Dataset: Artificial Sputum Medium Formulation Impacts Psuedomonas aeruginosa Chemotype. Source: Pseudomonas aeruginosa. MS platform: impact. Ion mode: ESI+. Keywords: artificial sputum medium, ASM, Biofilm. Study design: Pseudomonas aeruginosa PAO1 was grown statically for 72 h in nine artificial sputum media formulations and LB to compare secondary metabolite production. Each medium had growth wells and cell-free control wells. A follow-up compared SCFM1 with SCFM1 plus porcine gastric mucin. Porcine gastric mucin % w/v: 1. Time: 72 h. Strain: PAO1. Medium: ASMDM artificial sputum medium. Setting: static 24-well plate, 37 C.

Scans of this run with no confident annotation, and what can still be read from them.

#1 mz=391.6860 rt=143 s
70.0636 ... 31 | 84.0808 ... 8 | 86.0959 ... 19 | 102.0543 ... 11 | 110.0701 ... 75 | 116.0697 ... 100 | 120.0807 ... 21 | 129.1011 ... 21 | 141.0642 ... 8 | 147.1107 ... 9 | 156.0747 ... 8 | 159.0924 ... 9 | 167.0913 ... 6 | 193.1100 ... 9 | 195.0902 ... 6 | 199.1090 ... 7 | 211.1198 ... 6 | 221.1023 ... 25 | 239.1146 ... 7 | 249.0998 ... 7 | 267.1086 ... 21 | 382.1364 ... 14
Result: Small ions: 120.0807 C8H10N+, 116.0697 C5H10NO2+, 102.0543 C4H8NO2+, 86.0959 C5H12N+, 84.0808 C5H10N+. Possible markers: 120.0807 (phenylalanine immonium), 86.0959 (leucine or isoleucine immonium). Formula: undetermined. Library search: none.

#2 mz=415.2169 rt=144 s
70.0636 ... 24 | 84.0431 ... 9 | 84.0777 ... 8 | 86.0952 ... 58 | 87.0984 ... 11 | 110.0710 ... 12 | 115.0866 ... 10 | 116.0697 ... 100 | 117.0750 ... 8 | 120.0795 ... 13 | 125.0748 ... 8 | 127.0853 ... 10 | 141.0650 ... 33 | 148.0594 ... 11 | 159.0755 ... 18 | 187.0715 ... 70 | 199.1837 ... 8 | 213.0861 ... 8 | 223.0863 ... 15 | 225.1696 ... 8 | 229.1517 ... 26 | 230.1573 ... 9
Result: Tentative composition C18H31N4O7+.
Peak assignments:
  86.0952 C5H12N+
  110.0710 C5H8N3+
  115.0866 C5H11N2O+
  116.0697 C5H10NO2+
  120.0795 C8H10N+
  127.0853 C6H11N2O+
  141.0650 C6H9N2O2+
  148.0594 C5H10NO4+
  159.0755 C6H11N2O3+
  187.0715 C7H11N2O4+
  213.0861 C9H13N2O4+
  223.0863 C14H11N2O+
  225.1696 C11H21N4O+

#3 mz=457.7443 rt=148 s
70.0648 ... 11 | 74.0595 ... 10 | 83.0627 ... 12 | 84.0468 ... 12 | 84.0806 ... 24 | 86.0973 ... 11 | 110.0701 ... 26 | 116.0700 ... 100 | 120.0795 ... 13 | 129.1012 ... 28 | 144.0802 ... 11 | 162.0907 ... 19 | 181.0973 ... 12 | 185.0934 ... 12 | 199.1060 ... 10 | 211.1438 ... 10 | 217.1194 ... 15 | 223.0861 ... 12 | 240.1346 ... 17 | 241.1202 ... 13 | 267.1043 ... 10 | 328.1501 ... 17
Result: Small ions: 144.0802 C10H10N+, 116.0700 C5H10NO2+, 86.0973 C5H12N+, 84.0806 C5H10N+, 74.0595 C3H8NO+, 70.0648 C4H8N+. Possible markers: 84.0806 (lysine or pipecolate immonium). Formula: undetermined. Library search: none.

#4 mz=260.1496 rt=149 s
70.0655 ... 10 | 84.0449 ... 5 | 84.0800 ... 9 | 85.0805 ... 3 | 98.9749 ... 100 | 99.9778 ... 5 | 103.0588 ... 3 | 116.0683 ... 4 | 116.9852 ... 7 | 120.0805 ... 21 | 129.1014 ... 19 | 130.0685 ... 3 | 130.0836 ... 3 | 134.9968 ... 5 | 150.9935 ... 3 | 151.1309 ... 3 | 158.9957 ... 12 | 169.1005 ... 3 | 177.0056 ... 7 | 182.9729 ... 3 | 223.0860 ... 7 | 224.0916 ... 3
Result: Small ions: 84.0800 C5H10N+, 70.0655 C4H8N+. Formula: undetermined. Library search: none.

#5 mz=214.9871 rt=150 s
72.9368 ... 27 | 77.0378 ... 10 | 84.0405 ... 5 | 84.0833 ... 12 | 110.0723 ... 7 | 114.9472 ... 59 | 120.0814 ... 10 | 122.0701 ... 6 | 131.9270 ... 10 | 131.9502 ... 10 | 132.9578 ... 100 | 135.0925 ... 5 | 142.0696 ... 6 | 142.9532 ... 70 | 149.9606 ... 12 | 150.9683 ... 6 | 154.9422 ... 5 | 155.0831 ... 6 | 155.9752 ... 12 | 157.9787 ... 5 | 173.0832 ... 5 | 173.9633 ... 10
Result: Likely inorganic or metal-containing ion.

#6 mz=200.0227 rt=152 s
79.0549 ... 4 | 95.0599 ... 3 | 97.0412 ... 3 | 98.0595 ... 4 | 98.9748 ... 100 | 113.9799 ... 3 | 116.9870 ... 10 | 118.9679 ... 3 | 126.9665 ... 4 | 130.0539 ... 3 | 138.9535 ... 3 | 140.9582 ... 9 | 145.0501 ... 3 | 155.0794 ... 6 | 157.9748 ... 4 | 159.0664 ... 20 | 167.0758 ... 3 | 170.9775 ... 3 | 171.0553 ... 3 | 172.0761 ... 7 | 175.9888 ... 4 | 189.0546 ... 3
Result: Likely inorganic or metal-containing ion.

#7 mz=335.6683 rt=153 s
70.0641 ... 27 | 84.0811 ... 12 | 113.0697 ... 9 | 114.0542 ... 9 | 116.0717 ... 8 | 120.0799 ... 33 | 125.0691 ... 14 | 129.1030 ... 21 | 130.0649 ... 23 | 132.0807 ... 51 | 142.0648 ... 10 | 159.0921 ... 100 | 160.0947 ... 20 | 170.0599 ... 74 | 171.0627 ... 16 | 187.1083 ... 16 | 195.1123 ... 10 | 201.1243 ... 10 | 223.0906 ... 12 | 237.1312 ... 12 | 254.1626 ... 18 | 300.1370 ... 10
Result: Small ions: 132.0807 C9H10N+, 130.0649 C9H8N+, 129.1030 C6H13N2O+, 84.0811 C5H10N+, 70.0641 C4H8N+. Possible markers: 130.0649 (indole methylene), 70.0641 (proline immonium). Formula: undetermined. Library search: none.

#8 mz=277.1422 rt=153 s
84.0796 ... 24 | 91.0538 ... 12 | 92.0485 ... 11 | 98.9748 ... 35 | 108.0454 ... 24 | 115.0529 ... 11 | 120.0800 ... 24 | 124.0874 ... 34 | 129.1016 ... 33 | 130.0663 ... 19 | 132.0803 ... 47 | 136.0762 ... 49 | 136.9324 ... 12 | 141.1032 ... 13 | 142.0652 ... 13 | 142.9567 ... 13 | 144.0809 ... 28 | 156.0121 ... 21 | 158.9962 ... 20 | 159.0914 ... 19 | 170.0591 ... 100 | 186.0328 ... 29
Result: Small ions: 144.0809 C10H10N+, 142.0652 C10H8N+, 141.1032 C7H13N2O+, 132.0803 C9H10N+, 91.0538 C7H7+, 84.0796 C5H10N+. Possible markers: 84.0796 (lysine or pipecolate immonium). Formula: undetermined. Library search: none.

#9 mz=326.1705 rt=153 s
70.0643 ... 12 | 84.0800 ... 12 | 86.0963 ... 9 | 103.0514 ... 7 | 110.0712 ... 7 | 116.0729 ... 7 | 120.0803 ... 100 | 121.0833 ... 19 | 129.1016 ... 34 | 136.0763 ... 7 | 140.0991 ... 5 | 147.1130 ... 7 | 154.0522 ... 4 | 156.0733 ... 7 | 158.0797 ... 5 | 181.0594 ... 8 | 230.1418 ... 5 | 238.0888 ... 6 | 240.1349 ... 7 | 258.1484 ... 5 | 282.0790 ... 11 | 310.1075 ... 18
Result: Small ions: 136.0763 C8H10NO+, 120.0803 C8H10N+, 86.0963 C5H12N+, 84.0800 C5H10N+, 70.0643 C4H8N+. Possible markers: 120.0803 (phenylalanine immonium). Ranked ion formulas (unconfirmed): C15H24N3O5+ (score 0.21, explains 67%). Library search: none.

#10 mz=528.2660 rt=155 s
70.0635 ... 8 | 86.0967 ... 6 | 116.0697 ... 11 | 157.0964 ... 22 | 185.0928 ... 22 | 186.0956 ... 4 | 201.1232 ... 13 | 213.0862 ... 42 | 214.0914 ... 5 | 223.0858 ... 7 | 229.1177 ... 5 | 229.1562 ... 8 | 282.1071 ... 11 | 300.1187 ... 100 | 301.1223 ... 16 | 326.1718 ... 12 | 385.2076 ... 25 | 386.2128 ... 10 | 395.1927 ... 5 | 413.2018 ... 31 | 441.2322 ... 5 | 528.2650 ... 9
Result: Ion C23H38N5O9+, likely [M+H]+ of C23H37N5O9; structure open.
Peak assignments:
  86.0967 C5H12N+
  116.0697 C5H10NO2+
  157.0964 C7H13N2O2+
  185.0928 C8H13N2O3+
  201.1232 C9H17N2O3+
  213.0862 C9H13N2O4+
  223.0858 C14H11N2O+
  229.1177 C10H17N2O4+
  282.1071 C12H16N3O5+
  300.1187 C12H18N3O6+
  385.2076 C17H29N4O6+
  395.1927 C18H27N4O6+
  413.2018 C18H29N4O7+
  441.2322 C20H33N4O7+ (C3H5NO2 lost)
  528.2650 C23H38N5O9+ (precursor)

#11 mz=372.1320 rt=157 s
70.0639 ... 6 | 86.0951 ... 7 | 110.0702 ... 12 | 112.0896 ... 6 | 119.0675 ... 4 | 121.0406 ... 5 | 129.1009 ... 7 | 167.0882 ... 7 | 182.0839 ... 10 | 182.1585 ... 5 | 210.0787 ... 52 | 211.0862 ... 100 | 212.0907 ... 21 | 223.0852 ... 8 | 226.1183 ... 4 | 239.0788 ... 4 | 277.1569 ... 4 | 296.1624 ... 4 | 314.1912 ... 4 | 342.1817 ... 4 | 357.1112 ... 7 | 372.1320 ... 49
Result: Mass differences fit C6H10O5 to 210.0787. Small ions: 86.0951 C5H12N+, 70.0639 C4H8N+. Formula: undetermined. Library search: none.

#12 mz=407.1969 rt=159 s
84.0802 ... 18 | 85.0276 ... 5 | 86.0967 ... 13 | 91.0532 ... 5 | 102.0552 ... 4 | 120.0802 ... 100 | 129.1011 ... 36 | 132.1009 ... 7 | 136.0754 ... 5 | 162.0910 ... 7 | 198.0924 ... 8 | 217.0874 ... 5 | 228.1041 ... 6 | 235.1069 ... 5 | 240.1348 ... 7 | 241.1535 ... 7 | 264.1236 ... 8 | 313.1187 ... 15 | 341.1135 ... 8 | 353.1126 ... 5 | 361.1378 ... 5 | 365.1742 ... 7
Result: Small ions: 120.0802 C8H10N+, 86.0967 C5H12N+, 84.0802 C5H10N+. Possible markers: 120.0802 (phenylalanine immonium), 84.0802 (lysine or pipecolate immonium). Ranked ion formulas (unconfirmed): C21H28FN2O5+ (score 0.42, explains 89%); C24H27N2O4+ (score 0.40, explains 85%). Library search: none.

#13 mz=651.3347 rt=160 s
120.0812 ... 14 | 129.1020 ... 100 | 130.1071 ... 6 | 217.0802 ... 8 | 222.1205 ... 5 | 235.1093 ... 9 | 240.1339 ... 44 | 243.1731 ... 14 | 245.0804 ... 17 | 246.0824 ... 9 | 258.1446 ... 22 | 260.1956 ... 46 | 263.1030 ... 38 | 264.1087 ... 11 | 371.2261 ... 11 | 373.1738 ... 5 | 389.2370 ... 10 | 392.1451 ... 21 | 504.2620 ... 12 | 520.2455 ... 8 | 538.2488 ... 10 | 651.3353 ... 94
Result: Ion C30H47N6O10+, likely [M+H]+ of C30H46N6O10; structure open.
Peak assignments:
  120.0812 C8H10N+
  129.1020 C6H13N2O+
  240.1339 C11H18N3O3+
  243.1731 C17H23O+
  258.1446 C11H20N3O4+
  260.1956 C12H26N3O3+
  392.1451 C18H22N3O7+
  520.2455 C29H34N3O6+
  538.2488 C24H36N5O9+

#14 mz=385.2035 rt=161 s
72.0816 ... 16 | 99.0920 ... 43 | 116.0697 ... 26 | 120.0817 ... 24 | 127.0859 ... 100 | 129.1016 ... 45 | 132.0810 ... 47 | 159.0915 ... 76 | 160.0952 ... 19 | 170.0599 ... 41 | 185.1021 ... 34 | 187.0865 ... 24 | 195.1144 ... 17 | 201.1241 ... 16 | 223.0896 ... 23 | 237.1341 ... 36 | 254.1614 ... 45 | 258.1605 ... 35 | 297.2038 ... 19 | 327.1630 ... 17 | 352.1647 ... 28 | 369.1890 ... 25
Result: Small ions: 132.0810 C9H10N+, 120.0817 C8H10N+, 116.0697 C5H10NO2+, 99.0920 C5H11N2+, 72.0816 C4H10N+. Possible markers: 120.0817 (phenylalanine immonium). Formula: undetermined. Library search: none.

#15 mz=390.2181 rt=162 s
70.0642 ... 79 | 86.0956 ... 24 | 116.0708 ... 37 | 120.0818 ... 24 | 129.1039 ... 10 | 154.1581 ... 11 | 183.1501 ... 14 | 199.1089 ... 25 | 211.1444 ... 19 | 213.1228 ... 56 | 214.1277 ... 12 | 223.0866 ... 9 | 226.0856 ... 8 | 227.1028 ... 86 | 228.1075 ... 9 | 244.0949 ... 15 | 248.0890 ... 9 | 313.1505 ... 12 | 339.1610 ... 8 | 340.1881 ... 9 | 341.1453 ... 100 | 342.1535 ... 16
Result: Small ions: 154.1581 C10H20N+, 116.0708 C5H10NO2+, 86.0956 C5H12N+, 70.0642 C4H8N+. Possible markers: 86.0956 (leucine or isoleucine immonium), 70.0642 (proline immonium). Formula: undetermined. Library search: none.
